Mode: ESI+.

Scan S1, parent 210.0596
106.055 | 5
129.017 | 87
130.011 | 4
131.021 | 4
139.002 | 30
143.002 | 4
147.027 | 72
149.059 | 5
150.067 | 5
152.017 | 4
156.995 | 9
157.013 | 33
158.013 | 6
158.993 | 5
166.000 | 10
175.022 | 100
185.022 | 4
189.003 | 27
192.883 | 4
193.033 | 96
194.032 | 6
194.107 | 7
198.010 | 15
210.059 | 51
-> Precursor loses NH3 to 193.033, H2O + NH3 to 175.022. Composition C6H12NO7+; not identified further. A better scan would help confirm this. Retention 0.3 min.

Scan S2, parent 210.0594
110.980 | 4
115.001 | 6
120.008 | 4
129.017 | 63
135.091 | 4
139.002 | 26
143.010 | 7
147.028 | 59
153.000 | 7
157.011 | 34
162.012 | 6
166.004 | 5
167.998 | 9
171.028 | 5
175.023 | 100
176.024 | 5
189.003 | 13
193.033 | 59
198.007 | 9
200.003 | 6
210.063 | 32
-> Precursor loses NH3 to 193.033, H2O + NH3 to 175.023. Likely Citric acid, O=C(O)CC(O)(CC(=O)O)C(=O)O (C6H8O7, [M+NH4]+). Likely class: Carboxylic acids and derivatives. Retention 0.4 min.
Possible structures for C6H8O7 [M+NH4]+ (probability): 78% Citric acid, O=C(O)CC(O)(CC(=O)O)C(=O)O; 3% Isocitric acid, O=C(O)CC(C(=O)O)C(O)C(=O)O; 19% none of these

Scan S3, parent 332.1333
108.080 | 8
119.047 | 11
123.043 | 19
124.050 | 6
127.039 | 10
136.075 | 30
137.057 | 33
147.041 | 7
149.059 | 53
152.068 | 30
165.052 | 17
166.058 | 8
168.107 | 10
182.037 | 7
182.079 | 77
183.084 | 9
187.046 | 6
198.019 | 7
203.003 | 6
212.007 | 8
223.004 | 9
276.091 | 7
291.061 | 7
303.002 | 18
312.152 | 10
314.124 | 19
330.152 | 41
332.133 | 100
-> Precursor loses H2O to 314.124, C6H12O6 to 152.068. Tentative composition C14H22NO8+. A better scan would help confirm this. Retention 0.4 min.

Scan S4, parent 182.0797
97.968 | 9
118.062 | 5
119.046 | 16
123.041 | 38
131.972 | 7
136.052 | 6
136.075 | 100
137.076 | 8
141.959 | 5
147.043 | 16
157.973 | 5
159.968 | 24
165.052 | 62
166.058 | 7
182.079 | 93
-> Precursor loses NH3 to 165.052, H2O + NH3 to 147.043. Retention 0.4 min.

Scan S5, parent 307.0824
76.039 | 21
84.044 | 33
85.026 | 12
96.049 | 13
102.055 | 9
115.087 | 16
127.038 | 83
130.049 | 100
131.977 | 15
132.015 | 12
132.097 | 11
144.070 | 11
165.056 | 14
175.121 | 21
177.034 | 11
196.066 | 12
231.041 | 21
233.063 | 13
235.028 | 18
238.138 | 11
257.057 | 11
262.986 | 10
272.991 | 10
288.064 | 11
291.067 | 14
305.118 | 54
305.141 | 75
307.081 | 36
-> Fragments with one fitting formula: 115.087 C5H11N2O+, 102.055 C4H8NO2+, 84.044 C4H6NO+, 76.039 C2H6NO2+. Retention 0.4 min.

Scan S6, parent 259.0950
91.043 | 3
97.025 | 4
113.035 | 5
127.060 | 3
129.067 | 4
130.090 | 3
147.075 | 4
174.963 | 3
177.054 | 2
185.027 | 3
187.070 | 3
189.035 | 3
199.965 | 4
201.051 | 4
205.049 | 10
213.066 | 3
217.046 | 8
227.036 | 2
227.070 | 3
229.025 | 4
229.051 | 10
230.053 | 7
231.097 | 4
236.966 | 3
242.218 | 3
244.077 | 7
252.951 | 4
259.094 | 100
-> Precursor loses CH4O to 227.070, C3H6 to 217.046. Composition C15H15O4+; not identified further. A better scan would help confirm this. Retention 0.4 min.

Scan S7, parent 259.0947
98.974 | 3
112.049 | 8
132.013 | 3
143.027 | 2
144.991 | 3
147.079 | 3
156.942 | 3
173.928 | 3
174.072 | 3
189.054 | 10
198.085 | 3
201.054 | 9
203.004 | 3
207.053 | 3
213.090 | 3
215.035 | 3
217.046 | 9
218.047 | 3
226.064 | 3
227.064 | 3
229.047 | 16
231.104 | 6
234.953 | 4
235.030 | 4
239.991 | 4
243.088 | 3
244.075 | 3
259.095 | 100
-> Precursor loses C3H6 to 217.046, CH2O2 to 213.090. Composition C15H15O4+; not identified further. A better scan would help confirm this. Retention 0.5 min.

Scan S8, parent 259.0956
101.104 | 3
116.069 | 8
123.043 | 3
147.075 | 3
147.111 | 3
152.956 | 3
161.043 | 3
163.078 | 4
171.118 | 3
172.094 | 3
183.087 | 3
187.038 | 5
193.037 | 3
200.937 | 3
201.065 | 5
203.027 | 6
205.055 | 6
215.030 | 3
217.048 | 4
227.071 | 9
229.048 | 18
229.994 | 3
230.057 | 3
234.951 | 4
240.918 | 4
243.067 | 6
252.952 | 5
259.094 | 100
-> Precursor loses C3H6 to 217.048. Tentative composition C15H15O4+. Retention 0.5 min.

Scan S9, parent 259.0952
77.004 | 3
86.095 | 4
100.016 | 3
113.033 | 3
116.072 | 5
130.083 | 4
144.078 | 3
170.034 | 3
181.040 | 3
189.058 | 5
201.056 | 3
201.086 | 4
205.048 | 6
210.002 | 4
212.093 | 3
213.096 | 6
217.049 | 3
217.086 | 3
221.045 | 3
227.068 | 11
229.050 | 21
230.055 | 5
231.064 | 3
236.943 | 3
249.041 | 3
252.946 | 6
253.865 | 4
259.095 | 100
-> Precursor loses C2H4 to 231.064, CH4O to 227.068, C2H2O to 217.086, C3H6 to 217.049. Fragments with one fitting formula: 86.095 C5H12N+. Retention 0.5 min.

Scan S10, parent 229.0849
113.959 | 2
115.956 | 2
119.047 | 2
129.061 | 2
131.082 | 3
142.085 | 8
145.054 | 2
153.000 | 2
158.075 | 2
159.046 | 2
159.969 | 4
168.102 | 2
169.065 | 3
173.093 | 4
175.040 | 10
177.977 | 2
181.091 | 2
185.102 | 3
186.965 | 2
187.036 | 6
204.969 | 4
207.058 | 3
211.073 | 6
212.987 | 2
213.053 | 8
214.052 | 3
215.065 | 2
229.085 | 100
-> Precursor loses H2O to 211.073, C2H4O2 to 169.065. Tentative composition C14H13O3+. Retention 0.5 min.

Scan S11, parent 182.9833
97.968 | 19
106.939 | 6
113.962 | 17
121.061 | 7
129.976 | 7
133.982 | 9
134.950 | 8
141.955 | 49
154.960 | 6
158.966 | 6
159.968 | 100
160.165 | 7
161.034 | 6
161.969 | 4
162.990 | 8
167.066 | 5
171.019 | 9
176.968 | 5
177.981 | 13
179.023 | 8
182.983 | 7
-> Likely inorganic or metal-containing ion. Retention 0.5 min.

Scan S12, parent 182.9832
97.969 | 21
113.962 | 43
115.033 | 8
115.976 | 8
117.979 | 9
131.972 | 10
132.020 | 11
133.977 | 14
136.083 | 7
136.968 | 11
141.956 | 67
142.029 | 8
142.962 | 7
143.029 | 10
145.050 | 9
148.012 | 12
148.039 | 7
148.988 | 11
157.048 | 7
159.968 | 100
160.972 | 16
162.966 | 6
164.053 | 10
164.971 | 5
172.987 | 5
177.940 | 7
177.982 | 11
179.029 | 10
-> Likely inorganic or metal-containing ion. A better scan would help confirm this. Retention 0.6 min.

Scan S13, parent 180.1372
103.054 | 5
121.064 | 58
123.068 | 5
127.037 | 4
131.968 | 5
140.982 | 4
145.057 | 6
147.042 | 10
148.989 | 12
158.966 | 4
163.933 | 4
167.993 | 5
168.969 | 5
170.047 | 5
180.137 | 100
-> Precursor loses C3H9N to 121.064. Tentative composition C11H18NO+. Retention 0.6 min.

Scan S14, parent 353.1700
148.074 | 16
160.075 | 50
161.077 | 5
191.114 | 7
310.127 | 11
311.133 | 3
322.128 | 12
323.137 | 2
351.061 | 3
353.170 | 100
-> Precursor loses CH5N to 322.128. [M+H]+ of C17H24N2O6; a weak lead is CNCCc1c[nH]c2ccc(OC3OC(CO)C(O)C(O)C3O)cc12 or something close to it. Likely class: Organooxygen compounds. Retention 0.6 min.
Possible structures for C17H24N2O6 [M+H]+ (probability): 63% CNCCc1c[nH]c2ccc(OC3OC(CO)C(O)C(O)C3O)cc12; 3% CNCCc1c[nH]c2cc(OC3OC(CO)C(O)C(O)C3O)ccc12 (in silico); 34% none of these

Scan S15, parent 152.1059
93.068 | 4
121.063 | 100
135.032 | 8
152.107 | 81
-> Precursor loses CH5N to 121.063. Composition C9H14NO+; not identified further. A better scan would help confirm this. Retention 0.6 min.

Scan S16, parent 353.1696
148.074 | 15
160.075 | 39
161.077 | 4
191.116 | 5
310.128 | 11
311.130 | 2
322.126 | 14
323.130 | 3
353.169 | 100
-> Precursor loses CH5N to 322.126, C6H10O5 to 191.116. [M+H]+ of C17H24N2O6; a weak lead is CNCCc1c[nH]c2ccc(OC3OC(CO)C(O)C(O)C3O)cc12 or something close to it. Likely class: Organooxygen compounds. Retention 0.6 min.
Possible structures for C17H24N2O6 [M+H]+ (probability): 64% CNCCc1c[nH]c2ccc(OC3OC(CO)C(O)C(O)C3O)cc12; 3% CNCCc1c[nH]c2cc(OC3OC(CO)C(O)C(O)C3O)ccc12 (in silico); 33% none of these

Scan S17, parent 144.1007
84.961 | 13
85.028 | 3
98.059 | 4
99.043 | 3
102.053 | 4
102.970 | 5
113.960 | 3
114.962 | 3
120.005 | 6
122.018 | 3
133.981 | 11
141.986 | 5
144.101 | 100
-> Precursor loses C3H6 to 102.053, C2H7N to 99.043, C2H6O to 98.059, C3H9N to 85.028. Tentative composition C7H14NO2+. A better scan would help confirm this. Retention 0.6 min.

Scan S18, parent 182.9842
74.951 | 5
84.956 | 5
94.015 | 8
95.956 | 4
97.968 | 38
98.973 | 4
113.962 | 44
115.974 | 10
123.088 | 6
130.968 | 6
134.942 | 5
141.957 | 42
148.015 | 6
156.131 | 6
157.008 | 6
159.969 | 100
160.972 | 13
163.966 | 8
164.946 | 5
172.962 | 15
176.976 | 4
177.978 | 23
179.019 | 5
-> Likely inorganic or metal-containing ion. Retention 0.6 min.

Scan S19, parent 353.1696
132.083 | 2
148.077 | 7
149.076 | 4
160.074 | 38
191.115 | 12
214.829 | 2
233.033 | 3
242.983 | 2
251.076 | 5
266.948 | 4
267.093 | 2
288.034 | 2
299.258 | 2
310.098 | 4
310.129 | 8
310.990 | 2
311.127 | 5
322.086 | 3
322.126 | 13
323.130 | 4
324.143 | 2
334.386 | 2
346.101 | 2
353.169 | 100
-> Precursor loses CH5N to 322.126, C6H10O5 to 191.115. Tentative composition C17H25N2O6+. A better scan would help confirm this. Retention 0.6 min.
Possible structures for C17H24N2O6 [M+H]+ (probability): 10% CNCCc1c[nH]c2ccc(OC3OC(CO)C(O)C(O)C3O)cc12; 6% COC1OC(CO)C(O)C(NCCc2c[nH]c3ccc(O)cc23)C1O; 84% none of these

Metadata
Sample origin: Citrus sinensis
Mass spectrometer: maXis 4G
Preparation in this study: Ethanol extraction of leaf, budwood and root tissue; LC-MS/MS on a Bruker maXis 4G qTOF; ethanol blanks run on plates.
Genotype: rootstock Cleopatra Mandarin
Material: Roots
Setting: orchard grove
Disease rating: 3
Extract: ethanol
Strain: Temple scion
Study: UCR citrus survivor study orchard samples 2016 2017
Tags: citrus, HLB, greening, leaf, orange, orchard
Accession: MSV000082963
